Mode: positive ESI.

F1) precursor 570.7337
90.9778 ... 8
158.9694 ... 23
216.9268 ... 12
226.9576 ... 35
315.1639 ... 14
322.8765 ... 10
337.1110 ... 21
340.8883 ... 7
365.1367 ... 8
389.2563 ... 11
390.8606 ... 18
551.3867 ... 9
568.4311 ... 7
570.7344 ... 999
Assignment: Likely inorganic or metal-containing ion. Retention time: 10.0 min.

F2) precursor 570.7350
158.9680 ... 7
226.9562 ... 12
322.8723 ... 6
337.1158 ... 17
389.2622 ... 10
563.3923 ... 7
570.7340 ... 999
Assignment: Likely inorganic or metal-containing ion. A better scan would help confirm this. Retention time: 10.0 min.

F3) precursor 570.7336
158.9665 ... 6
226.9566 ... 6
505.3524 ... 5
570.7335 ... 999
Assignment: Likely inorganic or metal-containing ion. A better scan would help confirm this. Retention time: 10.1 min.

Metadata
Organism: Homo sapiens
Instrument: impact
Preparation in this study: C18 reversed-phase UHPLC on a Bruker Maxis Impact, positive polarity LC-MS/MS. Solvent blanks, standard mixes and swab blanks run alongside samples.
Method: C18 RP-UHPLC, positive mode, Bruker Maxis Impact
Material: Urine
Study: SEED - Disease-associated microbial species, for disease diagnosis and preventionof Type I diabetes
